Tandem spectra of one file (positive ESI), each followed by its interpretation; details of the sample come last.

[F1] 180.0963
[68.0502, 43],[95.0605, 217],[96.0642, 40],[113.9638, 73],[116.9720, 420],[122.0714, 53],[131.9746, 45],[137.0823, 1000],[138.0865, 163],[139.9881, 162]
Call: Likely formula C8H10N4O ([M+H]+, ion C8H11N4O+). The selected precursor is its M+1 isotope peak. Observed at 750 s.

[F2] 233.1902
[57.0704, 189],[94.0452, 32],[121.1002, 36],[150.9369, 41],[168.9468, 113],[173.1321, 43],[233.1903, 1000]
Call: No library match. No formula scored well. By mass alone: 173.1321 C13H17+, 57.0704 C4H9+. Observed at 637 s.

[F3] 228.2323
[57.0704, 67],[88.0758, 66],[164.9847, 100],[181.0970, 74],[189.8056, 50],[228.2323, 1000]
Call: Tentative composition C14H30NO+. Observed at 639 s.

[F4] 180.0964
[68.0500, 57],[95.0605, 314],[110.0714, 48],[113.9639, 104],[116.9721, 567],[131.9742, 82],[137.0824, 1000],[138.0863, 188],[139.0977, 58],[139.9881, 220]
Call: Likely formula C8H10N4O ([M+H]+, ion C8H11N4O+). The selected precursor is its M+1 isotope peak. Observed at 693 s.

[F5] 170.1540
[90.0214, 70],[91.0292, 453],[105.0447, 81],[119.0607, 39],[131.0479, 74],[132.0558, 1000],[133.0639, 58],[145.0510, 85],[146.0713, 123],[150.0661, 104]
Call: Tentative composition C10H20NO+. Much of the strong signal is not assigned to this ion. Observed at 758 s.

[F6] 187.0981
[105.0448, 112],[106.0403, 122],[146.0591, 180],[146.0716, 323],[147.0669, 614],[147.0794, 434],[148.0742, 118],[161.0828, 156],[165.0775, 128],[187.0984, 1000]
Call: Tentative composition C10H11N4+. Observed at 740 s.
Assigned peaks: m/z 187.0984 C10H11N4+ (precursor) | m/z 161.0828 C8H9N4+ loss of C2H2 | m/z 148.0742 C7H8N4+• | m/z 147.0794 C8H9N3+• | m/z 147.0669 C7H7N4+ loss of C3H4 | m/z 146.0716 C8H8N3+ loss of C2H3N | m/z 146.0591 C7H6N4+• | m/z 106.0403 C5H4N3+ loss of C5H7N | m/z 105.0448 C6H5N2+ loss of C4H6N2

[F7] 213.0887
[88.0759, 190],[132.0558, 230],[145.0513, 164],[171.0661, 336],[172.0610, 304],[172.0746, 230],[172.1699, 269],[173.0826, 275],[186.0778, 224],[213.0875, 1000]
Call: Tentative composition C10H9N6+. Observed at 708 s.
Assigned peaks: m/z 213.0875 C10H9N6+ (precursor) | m/z 186.0778 C9H8N5+ loss of HCN | m/z 173.0826 C9H9N4+ loss of CN2 | m/z 172.0746 C9H8N4+• | m/z 171.0661 C9H7N4+ loss of CH2N2 | m/z 145.0513 C7H5N4+ loss of C3H4N2 | m/z 132.0558 C7H6N3+ loss of C3H3N3

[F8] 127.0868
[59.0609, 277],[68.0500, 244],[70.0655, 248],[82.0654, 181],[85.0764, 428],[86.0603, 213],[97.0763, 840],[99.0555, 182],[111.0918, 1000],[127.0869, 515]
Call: Ion formula C6H11N2O+; adduct and structure open. Observed at 744 s.
Assigned peaks: m/z 127.0869 C6H11N2O+ (precursor) | m/z 99.0555 C4H7N2O+ loss of C2H4 | m/z 97.0763 C5H9N2+ loss of CH2O | m/z 86.0603 C4H8NO+ loss of C2H3N | m/z 85.0764 C4H9N2+ loss of C2H2O | m/z 82.0654 C5H8N+ loss of CH3NO | m/z 70.0655 C4H8N+ loss of C2H3NO | m/z 68.0500 C4H6N+ loss of C2H5NO | m/z 59.0609 C2H7N2+ loss of C4H4O

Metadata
Mass spectrometer: Q Exactive
Run type: blank
Dataset: Cheese culture extracts 20190516
Tags: cheese, bacteria, siderophore
Accession: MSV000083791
